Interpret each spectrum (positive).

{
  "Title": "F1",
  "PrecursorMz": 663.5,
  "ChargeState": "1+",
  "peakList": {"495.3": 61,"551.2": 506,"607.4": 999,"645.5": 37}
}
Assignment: Ion formula probably C42H64O4P+. This spectrum alone may not be enough to confirm it. tR 5741 s. Collision energy 35.

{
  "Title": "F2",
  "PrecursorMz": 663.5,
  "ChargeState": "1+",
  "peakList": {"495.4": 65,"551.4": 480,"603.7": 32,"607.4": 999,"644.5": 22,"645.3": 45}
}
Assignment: [M+H]+ of C42H63O4P; a weak lead is Tris(2,4-di-tert-butylphenyl)phosphate, CC(C)(C)c1ccc(OP(=O)(Oc2ccc(C(C)(C)C)cc2C(C)(C)C)Oc2ccc(C(C)(C)C)cc2C(C)(C)C)c(C(C)(C)C)c1 or something close to it. This spectrum alone may not be enough to confirm it. tR 5758 s. Collision energy 35.
Chance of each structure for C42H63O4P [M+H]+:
- Tris(2,4-di-tert-butylphenyl)phosphate, CC(C)(C)c1ccc(OP(=O)(Oc2ccc(C(C)(C)C)cc2C(C)(C)C)Oc2ccc(C(C)(C)C)cc2C(C)(C)C)c(C(C)(C)C)c1, p=32%
- tris(3,5-ditert-butylphenyl) phosphate, CC(C)(C)c1cc(OP(=O)(Oc2cc(C(C)(C)C)cc(C(C)(C)C)c2)Oc2cc(C(C)(C)C)cc(C(C)(C)C)c2)cc(C(C)(C)C)c1, p=5%
- tris(2,4-dibutylphenyl) phosphate, CCCCc1ccc(OP(=O)(Oc2ccc(CCCC)cc2CCCC)Oc2ccc(CCCC)cc2CCCC)c(CCCC)c1, p=4%
- tris(2,6-ditert-butylphenyl) phosphate, CC(C)(C)c1cccc(C(C)(C)C)c1OP(=O)(Oc1c(C(C)(C)C)cccc1C(C)(C)C)Oc1c(C(C)(C)C)cccc1C(C)(C)C, p=3%
- tris[3,5-di(butan-2-yl)phenyl] phosphate, CCC(C)c1cc(OP(=O)(Oc2cc(C(C)CC)cc(C(C)CC)c2)Oc2cc(C(C)CC)cc(C(C)CC)c2)cc(C(C)CC)c1, p=3%
- other, p=53%

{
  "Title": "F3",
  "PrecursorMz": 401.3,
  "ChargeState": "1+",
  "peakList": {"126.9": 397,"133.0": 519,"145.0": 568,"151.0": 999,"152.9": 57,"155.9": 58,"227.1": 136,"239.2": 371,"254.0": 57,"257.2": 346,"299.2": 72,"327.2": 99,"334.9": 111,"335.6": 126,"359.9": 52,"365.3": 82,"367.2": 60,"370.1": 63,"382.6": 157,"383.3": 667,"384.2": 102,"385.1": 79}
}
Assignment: Ion formula probably C22H41O6+. This spectrum alone may not be enough to confirm it. tR 5765 s. Collision energy 35.

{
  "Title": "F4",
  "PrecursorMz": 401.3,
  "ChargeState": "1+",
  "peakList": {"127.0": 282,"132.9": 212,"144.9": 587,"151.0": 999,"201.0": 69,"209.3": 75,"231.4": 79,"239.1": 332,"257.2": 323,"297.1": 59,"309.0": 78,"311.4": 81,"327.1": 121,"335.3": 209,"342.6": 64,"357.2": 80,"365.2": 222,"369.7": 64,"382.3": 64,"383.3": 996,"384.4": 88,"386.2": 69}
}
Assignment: Ion formula probably C22H41O6+. This spectrum alone may not be enough to confirm it. tR 5767 s. Collision energy 35.

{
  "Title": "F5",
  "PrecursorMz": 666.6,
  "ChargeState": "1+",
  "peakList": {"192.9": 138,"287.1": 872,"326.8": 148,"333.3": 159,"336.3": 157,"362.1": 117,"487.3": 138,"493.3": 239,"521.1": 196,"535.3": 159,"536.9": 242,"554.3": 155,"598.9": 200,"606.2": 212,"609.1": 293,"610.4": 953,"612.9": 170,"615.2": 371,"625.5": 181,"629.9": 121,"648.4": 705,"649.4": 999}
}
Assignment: Ion formula probably C41H80NO5+. This spectrum alone may not be enough to confirm it. tR 5771 s. Collision energy 35.

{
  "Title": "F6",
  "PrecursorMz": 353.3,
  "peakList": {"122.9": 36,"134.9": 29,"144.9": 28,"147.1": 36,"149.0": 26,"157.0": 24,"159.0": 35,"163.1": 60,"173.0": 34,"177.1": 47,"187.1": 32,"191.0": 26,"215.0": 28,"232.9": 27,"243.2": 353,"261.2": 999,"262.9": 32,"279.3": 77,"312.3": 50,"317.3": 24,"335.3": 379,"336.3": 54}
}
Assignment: Ion formula probably C21H37O4+. This spectrum alone may not be enough to confirm it. tR 5772 s. Collision energy 35.

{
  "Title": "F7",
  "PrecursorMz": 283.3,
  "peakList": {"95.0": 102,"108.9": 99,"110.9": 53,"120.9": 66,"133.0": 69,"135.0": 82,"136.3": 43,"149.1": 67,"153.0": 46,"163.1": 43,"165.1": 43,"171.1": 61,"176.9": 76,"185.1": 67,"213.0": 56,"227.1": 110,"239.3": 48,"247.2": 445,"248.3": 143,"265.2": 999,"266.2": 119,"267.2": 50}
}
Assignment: Ion formula probably C18H35O2+. This spectrum alone may not be enough to confirm it. tR 5772 s. Collision energy 35.

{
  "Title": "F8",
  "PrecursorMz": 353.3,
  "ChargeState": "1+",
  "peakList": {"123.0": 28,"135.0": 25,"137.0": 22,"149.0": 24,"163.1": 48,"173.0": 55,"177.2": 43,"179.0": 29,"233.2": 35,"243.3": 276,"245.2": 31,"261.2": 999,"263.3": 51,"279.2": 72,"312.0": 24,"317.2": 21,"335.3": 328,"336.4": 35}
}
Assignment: Ion formula probably C21H37O4+. This spectrum alone may not be enough to confirm it. tR 5775 s. Collision energy 35.

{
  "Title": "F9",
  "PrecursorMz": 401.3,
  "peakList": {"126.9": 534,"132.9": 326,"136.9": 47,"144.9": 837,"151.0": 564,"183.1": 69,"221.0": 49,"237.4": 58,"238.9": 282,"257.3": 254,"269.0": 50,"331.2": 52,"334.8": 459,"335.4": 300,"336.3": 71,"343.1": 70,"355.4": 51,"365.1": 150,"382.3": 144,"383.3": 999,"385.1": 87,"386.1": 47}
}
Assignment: Ion formula probably C22H41O6+. This spectrum alone may not be enough to confirm it. tR 5789 s. Collision energy 35.

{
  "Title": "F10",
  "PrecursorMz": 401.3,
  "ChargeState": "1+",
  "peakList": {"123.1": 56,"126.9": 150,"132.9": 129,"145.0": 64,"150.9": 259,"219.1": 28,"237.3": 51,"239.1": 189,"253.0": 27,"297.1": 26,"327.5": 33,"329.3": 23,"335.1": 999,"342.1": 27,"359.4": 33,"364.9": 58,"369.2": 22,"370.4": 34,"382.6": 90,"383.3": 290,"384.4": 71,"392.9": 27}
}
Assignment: Ion formula probably C22H41O6+. This spectrum alone may not be enough to confirm it. tR 5823 s. Collision energy 35.

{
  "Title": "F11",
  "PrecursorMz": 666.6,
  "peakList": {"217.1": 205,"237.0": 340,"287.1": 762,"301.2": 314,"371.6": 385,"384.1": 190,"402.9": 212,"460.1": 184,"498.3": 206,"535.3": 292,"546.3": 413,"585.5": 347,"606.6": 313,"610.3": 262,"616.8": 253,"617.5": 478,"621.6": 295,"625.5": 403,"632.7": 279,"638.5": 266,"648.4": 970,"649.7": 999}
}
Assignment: Ion formula probably C41H80NO5+. This spectrum alone may not be enough to confirm it. tR 5847 s. Collision energy 35.

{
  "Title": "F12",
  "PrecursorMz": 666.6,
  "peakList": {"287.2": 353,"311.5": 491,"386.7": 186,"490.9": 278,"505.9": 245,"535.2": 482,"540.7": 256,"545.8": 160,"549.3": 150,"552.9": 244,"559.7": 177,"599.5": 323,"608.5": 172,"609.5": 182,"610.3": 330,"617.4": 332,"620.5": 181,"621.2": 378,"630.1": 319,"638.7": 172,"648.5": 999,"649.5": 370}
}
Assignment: Ion formula probably C41H80NO5+. This spectrum alone may not be enough to confirm it. tR 5850 s. Collision energy 35.

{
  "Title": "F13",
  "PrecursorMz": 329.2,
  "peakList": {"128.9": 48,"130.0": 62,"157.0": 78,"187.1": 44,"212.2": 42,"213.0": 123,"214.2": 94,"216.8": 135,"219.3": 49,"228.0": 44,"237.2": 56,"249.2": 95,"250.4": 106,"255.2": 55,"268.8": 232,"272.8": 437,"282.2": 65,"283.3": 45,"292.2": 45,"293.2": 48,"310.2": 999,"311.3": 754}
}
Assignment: Ion formula probably C14H26NaO7+. This spectrum alone may not be enough to confirm it. tR 5867 s. Collision energy 35.

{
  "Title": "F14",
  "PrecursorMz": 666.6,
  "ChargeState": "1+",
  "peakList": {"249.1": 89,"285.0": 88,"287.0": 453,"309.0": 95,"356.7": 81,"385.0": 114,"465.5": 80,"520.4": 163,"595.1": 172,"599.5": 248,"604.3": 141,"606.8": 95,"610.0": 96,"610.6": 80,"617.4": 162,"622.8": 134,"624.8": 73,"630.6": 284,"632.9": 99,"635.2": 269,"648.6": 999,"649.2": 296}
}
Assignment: Ion formula probably C41H80NO5+. This spectrum alone may not be enough to confirm it. tR 5909 s. Collision energy 35.

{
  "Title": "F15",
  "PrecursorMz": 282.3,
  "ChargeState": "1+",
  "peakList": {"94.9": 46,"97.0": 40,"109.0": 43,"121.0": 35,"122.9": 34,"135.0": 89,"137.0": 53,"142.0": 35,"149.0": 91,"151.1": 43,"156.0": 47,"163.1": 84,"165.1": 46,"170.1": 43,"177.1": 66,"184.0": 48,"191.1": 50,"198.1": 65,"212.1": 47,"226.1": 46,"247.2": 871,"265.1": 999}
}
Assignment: Ion formula probably C18H36NO+. This spectrum alone may not be enough to confirm it. tR 5920 s. Collision energy 35.

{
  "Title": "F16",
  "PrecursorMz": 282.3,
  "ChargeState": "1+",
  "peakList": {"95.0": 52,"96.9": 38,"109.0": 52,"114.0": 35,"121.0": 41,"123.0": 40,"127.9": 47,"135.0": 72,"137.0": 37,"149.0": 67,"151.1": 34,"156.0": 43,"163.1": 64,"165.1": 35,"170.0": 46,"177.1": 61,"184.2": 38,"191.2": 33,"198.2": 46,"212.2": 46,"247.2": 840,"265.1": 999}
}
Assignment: Ion formula probably C18H36NO+. This spectrum alone may not be enough to confirm it. tR 5924 s. Collision energy 35.

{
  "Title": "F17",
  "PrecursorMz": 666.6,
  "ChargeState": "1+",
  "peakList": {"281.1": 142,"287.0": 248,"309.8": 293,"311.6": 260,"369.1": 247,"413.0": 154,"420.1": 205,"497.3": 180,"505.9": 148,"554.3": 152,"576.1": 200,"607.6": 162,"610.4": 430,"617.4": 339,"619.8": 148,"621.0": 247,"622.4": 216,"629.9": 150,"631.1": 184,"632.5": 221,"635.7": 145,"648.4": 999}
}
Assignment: Ion formula probably C41H80NO5+. This spectrum alone may not be enough to confirm it. tR 5939 s. Collision energy 35.

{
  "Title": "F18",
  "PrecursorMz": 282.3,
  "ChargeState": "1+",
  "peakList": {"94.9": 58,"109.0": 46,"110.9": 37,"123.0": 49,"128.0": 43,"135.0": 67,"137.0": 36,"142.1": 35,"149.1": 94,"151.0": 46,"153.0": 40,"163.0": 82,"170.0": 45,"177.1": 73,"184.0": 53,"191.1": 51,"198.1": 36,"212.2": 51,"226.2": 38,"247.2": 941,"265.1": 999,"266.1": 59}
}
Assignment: Ion formula probably C18H36NO+. This spectrum alone may not be enough to confirm it. tR 5953 s. Collision energy 35.

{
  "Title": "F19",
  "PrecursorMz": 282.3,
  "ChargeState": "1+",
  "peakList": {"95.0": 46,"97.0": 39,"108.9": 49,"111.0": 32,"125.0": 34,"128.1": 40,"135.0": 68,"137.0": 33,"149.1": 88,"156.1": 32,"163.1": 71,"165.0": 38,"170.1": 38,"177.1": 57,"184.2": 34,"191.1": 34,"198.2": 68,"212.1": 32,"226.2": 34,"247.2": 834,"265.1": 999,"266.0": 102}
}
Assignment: Ion formula probably C18H36NO+. This spectrum alone may not be enough to confirm it. tR 5957 s. Collision energy 35.

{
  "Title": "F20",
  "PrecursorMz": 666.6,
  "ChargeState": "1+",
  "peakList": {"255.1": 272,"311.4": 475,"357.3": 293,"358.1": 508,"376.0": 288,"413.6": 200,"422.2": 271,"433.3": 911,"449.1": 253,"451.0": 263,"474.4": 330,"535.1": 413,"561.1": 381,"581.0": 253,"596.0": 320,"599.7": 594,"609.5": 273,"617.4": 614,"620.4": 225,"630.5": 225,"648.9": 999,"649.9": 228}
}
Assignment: Ion formula probably C41H80NO5+. This spectrum alone may not be enough to confirm it. tR 5961 s. Collision energy 35.

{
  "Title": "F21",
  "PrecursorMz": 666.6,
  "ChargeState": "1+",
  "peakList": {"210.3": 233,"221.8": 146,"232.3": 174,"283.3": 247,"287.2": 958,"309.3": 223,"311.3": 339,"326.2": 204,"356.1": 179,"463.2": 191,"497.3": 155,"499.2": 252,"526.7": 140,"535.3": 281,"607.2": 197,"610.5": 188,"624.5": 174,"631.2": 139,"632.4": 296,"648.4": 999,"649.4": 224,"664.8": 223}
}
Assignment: Ion formula probably C41H80NO5+. This spectrum alone may not be enough to confirm it. tR 5966 s. Collision energy 35.

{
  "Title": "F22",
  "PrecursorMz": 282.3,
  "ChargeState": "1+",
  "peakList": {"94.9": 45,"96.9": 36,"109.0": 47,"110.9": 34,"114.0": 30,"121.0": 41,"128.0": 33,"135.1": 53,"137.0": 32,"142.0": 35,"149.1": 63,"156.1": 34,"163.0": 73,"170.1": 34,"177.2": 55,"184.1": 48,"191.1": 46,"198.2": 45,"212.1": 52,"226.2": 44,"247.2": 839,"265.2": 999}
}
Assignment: Ion formula probably C18H36NO+. This spectrum alone may not be enough to confirm it. tR 5980 s. Collision energy 35.

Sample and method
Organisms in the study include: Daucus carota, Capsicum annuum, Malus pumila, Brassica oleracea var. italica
MS platform: LTQ-FT (Thermo Fisher Scientific)
Sample metadata: tissue: fruit; organism: Capsicum annuum; isolate: KDRI2022_SE62_KP009
Project: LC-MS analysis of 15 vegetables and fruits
